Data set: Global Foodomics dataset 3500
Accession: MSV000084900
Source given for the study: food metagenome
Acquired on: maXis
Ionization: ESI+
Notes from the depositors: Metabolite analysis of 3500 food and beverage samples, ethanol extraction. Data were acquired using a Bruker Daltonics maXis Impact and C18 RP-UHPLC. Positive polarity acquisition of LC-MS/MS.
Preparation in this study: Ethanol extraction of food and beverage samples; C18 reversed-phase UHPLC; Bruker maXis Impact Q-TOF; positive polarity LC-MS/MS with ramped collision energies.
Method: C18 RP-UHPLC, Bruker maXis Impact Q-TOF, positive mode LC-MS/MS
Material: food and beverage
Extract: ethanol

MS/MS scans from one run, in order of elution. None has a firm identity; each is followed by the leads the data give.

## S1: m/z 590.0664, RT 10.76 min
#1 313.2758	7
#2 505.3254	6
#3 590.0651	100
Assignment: Reads as inorganic or metal-containing ion. A better scan would help confirm this. Estimated probability 0.78.

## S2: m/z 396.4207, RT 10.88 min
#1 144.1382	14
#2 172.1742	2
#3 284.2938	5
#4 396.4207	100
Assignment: Composition C26H54NO+; not identified further. A better scan would help confirm this. Estimated probability 0.95.
Peaks: m/z 144.1382 C8H18NO+; m/z 396.4207 C26H54NO+ (precursor)
Structure candidates for C26H53NO [M+H]+, most likely first: N-hexadecyldecanamide, CCCCCCCCCCCCCCCCNC(=O)CCCCCCCCC (32%); N-decylhexadecanamide, CCCCCCCCCCCCCCCC(=O)NCCCCCCCCCC (16%); CC(C)(C)CCCCCC(=O)NC(CC(C)(C)C)(CC(C)(C)C)CC(C)(C)C (3%); not listed (49%)

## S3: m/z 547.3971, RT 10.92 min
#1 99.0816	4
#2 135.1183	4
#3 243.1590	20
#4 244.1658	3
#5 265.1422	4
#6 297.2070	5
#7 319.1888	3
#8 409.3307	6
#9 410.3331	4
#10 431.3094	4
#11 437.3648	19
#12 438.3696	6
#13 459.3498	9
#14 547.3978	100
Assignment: Tentative composition C31H56NaO6+.
Peaks: m/z 99.0816 C6H11O+; m/z 135.1183 C10H15+; m/z 265.1422 C13H22NaO4+; m/z 297.2070 C17H29O4+; m/z 319.1888 C17H28NaO4+; m/z 437.3648 C27H49O4+; m/z 459.3498 C29H47O4+ (loss of C2H9NaO2); m/z 547.3978 C31H56NaO6+ (precursor)

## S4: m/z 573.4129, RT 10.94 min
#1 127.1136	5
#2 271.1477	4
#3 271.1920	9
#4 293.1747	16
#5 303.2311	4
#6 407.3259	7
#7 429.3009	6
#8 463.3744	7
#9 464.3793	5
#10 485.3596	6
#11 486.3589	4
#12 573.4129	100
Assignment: Tentative composition C33H58NaO6+.
Peaks: m/z 271.1920 C15H27O4+; m/z 303.2311 C18H32NaO2+; m/z 429.3009 C25H42NaO4+; m/z 485.3596 C29H50NaO4+ (loss of C4H8O2); m/z 573.4129 C33H58NaO6+ (precursor)

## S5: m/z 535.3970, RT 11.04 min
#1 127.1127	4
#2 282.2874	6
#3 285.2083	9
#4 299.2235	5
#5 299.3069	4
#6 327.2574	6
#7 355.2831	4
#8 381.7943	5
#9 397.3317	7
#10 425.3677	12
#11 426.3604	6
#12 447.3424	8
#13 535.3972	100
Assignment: Composition C30H56NaO6+; not identified further. A better scan would help confirm this.

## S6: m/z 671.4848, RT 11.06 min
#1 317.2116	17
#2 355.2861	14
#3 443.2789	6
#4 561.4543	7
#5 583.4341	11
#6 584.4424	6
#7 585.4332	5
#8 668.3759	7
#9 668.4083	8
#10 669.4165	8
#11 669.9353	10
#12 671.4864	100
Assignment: Tentative composition C39H68NaO7+. A better scan would help confirm this. Estimated probability 0.74.
Peaks: m/z 355.2861 C21H39O4+; m/z 443.2789 C25H40NaO5+; m/z 583.4341 C35H60NaO5+ (loss of C4H8O2); m/z 584.4424 C35H61NaO5+•; m/z 671.4864 C39H68NaO7+ (precursor)
Structure candidates for C39H68O7 [M+Na]+, most likely first: Uvaricin, CCCCCCCCCCC(OC(C)=O)C1CCC(C2CCC(C(O)CCCCCCCCCCCCC3=CC(C)OC3=O)O2)O1 (17%); CCCCCCCCCCCCC(OC(C)=O)C1CCC(C(CCCCCCCCCCCCC2=CC(C)OC2=O)OC(C)=O)O1 (4%); CCCCCCCCCCC(OC(C)=O)C1CCC(C2CCC(C(O)CCCCCCCCCCCCC3C=C(C)OC3=O)O2)O1 (3%); not listed (76%)

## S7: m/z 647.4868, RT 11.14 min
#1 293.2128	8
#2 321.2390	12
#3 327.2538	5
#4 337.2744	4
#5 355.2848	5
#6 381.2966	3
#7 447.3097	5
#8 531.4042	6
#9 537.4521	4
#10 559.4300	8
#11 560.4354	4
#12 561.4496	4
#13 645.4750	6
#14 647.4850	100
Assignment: Tentative composition C37H68NaO7+. A better scan would help confirm this.

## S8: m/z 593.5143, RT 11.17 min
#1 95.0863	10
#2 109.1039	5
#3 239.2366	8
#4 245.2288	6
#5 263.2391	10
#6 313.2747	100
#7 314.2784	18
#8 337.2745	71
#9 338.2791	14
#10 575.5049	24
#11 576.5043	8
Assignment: Tentative composition C37H69O5+.
Peaks: m/z 95.0863 C7H11+; m/z 239.2366 C16H31O+; m/z 245.2288 C18H29+; m/z 263.2391 C18H31O+; m/z 313.2747 C19H37O3+; m/z 337.2745 C21H37O3+; m/z 575.5049 C37H67O4+ (loss of H2O)

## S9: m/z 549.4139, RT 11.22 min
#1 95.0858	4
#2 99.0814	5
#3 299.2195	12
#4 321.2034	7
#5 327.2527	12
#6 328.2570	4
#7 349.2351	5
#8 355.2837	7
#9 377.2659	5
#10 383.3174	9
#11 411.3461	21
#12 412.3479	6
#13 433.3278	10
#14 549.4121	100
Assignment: Tentative composition C31H58NaO6+.
Peaks: m/z 95.0858 C7H11+; m/z 99.0814 C6H11O+; m/z 299.2195 C15H32NaO4+; m/z 321.2034 C17H30NaO4+; m/z 349.2351 C19H34NaO4+; m/z 377.2659 C21H38NaO4+; m/z 383.3174 C23H43O4+; m/z 411.3461 C23H48NaO4+; m/z 549.4121 C31H58NaO6+ (precursor)

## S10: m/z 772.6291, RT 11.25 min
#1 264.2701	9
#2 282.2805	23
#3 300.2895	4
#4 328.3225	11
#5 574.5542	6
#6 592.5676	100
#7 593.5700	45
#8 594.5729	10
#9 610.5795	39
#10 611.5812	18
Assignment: C44H86NO9+; most likely C44H85NO9 as [M+H]+. No structure assigned. Likely class: Sphingolipids. Estimated probability 0.99.
Peaks: m/z 264.2701 C18H34N+; m/z 282.2805 C18H36NO+; m/z 300.2895 C18H38NO2+; m/z 328.3225 C20H42NO2+; m/z 592.5676 C38H74NO3+; m/z 610.5795 C38H76NO4+

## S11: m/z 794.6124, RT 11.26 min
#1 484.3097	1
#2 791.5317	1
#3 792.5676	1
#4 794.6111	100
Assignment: Tentative composition C46H85NO7P+. A better scan would help confirm this.

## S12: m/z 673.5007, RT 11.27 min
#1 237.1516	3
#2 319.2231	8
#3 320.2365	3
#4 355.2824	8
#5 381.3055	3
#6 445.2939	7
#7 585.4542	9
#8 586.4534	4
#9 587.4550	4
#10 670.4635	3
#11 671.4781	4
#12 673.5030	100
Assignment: Tentative composition C39H70NaO7+. A better scan would help confirm this.

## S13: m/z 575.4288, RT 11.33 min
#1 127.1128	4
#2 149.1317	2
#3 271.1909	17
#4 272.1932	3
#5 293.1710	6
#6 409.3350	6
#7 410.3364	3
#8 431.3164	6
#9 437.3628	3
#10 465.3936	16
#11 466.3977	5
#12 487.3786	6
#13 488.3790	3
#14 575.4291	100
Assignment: Tentative composition C33H60NaO6+.
Peaks: m/z 127.1128 C8H15O+; m/z 271.1909 C15H27O4+; m/z 409.3350 C25H45O4+; m/z 431.3164 C25H44NaO4+; m/z 575.4291 C33H60NaO6+ (precursor)

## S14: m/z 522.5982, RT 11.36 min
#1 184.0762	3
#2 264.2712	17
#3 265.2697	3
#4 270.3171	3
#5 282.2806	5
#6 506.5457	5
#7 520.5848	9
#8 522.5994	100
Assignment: Tentative composition C36H76N+.

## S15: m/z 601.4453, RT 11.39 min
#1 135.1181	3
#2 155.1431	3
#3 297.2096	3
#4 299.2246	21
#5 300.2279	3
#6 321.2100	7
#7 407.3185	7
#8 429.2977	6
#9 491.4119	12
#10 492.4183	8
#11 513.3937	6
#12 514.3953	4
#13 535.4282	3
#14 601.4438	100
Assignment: Tentative composition C35H62NaO6+.
Peaks: m/z 135.1181 C10H15+; m/z 155.1431 C10H19O+; m/z 299.2246 C17H31O4+; m/z 407.3185 C25H43O4+; m/z 429.2977 C25H42NaO4+; m/z 601.4438 C35H62NaO6+ (precursor)

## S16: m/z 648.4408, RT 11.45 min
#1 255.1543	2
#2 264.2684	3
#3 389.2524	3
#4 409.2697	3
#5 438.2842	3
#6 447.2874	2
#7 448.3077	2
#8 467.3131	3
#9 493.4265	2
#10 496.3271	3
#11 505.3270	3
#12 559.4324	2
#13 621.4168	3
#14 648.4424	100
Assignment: Tentative composition C39H63NNaO3S+. A better scan would help confirm this. Estimated probability 0.59.
Peaks: m/z 447.2874 C28H40NaO3+; m/z 448.3077 C30H42NS+; m/z 493.4265 C32H56NNaO+•; m/z 648.4424 C39H63NNaO3S+ (precursor)

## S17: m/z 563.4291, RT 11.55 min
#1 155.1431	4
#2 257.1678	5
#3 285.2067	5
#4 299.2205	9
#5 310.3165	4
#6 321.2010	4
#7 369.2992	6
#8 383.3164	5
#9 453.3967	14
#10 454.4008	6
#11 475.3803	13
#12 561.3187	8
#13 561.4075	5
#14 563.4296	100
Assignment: Tentative composition C32H60NaO6+.
Peaks: m/z 155.1431 C10H19O+; m/z 285.2067 C16H29O4+; m/z 299.2205 C15H32NaO4+; m/z 369.2992 C20H42NaO4+; m/z 453.3967 C28H53O4+; m/z 563.4296 C32H60NaO6+ (precursor)

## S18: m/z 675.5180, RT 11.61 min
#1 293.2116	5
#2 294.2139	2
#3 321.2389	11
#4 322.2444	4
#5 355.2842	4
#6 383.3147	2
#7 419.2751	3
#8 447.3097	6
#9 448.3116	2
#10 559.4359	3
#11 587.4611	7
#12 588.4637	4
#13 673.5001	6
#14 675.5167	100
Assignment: Tentative composition C39H72NaO7+. A better scan would help confirm this.

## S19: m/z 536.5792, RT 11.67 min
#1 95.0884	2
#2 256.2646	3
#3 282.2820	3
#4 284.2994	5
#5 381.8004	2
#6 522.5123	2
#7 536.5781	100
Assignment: Composition C36H74NO+; not identified further. A better scan would help confirm this.

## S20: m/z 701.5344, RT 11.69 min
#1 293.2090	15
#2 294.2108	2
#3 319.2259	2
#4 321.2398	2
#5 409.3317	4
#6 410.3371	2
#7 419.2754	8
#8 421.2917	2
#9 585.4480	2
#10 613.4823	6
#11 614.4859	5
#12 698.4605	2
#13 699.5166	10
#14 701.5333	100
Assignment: Tentative composition C41H74NaO7+.
Peaks: m/z 293.2090 C16H30NaO3+; m/z 319.2259 C18H32NaO3+; m/z 321.2398 C18H34NaO3+; m/z 421.2917 C23H42NaO5+; m/z 585.4480 C35H62NaO5+; m/z 701.5333 C41H74NaO7+ (precursor)

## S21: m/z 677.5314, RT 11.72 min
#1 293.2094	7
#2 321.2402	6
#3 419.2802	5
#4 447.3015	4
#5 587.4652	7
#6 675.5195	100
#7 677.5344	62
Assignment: Tentative composition C39H74NaO7+.

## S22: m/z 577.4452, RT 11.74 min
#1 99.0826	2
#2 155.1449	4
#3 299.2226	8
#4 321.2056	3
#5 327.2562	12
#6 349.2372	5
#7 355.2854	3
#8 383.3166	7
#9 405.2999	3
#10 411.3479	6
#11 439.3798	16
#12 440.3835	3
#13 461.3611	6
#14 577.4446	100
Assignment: C33H62NaO6+; most likely C33H62O6 as [M+Na]+. No structure assigned. Likely class: Glycerolipids. Estimated probability 0.88.
Peaks: m/z 299.2226 C17H31O4+; m/z 321.2056 C17H30NaO4+; m/z 327.2562 C19H35O4+; m/z 349.2372 C19H34NaO4+; m/z 405.2999 C23H42NaO4+; m/z 461.3611 C27H50NaO4+; m/z 577.4446 C33H62NaO6+ (precursor)

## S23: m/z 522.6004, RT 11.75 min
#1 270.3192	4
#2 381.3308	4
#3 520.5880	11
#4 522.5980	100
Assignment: Composition C36H76N+; not identified further. A better scan would help confirm this.

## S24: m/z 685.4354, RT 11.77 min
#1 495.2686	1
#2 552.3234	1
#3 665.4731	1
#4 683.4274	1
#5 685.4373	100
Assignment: Tentative composition C42H63NaO4P+. This ion alone may not settle the call.

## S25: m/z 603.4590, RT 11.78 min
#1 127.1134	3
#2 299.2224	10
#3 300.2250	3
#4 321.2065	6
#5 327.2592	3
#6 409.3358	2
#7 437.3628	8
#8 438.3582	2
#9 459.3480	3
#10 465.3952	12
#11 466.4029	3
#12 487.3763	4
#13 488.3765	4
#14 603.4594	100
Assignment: Tentative composition C35H64NaO6+.
Peaks: m/z 459.3480 C27H48NaO4+; m/z 487.3763 C29H52NaO4+; m/z 603.4594 C35H64NaO6+ (precursor)

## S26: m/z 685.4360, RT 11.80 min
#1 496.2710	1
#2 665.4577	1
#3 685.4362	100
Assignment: Tentative composition C42H63NaO4P+. This ion alone may not settle the call.

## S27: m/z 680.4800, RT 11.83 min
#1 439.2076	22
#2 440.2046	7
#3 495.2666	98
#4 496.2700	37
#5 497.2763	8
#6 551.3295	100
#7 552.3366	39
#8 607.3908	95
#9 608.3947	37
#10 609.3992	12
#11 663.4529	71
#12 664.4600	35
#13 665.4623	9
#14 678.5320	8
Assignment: Likely Tris(2,4-di-tert-butylphenyl)phosphate, CC(C)(C)c1ccc(OP(=O)(Oc2ccc(C(C)(C)C)cc2C(C)(C)C)Oc2ccc(C(C)(C)C)cc2C(C)(C)C)c(C(C)(C)C)c1 (C42H63O4P, [M+NH4]+). Likely class: Organic phosphoric acids and derivatives. Estimated probability 0.75.
Peaks: m/z 439.2076 C26H32O4P+; m/z 495.2666 C30H40O4P+; m/z 551.3295 C34H48O4P+; m/z 552.3366 C34H49O4P+•; m/z 607.3908 C38H56O4P+ (loss of C4H11N); m/z 663.4529 C42H64O4P+ (loss of NH3)
Structure candidates for C42H63O4P [M+NH4]+, most likely first: Tris(2,4-di-tert-butylphenyl)phosphate, CC(C)(C)c1ccc(OP(=O)(Oc2ccc(C(C)(C)C)cc2C(C)(C)C)Oc2ccc(C(C)(C)C)cc2C(C)(C)C)c(C(C)(C)C)c1 (75%); not listed (25%)

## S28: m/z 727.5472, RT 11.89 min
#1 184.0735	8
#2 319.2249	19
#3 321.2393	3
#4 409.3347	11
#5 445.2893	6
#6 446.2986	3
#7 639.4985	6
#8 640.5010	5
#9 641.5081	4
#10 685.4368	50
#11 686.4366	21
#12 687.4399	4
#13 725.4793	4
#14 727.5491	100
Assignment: Tentative composition C43H76NaO7+.

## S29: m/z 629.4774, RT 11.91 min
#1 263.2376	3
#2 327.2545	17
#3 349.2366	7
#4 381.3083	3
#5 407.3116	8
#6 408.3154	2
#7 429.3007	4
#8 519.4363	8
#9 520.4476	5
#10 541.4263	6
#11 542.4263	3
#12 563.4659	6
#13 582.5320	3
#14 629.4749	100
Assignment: Tentative composition C37H66NaO6+.
Peaks: m/z 263.2376 C18H31O+; m/z 327.2545 C19H35O4+; m/z 349.2366 C19H34NaO4+; m/z 429.3007 C25H42NaO4+; m/z 563.4659 C33H64NaO5+ (loss of C4H2O); m/z 629.4749 C37H66NaO6+ (precursor)
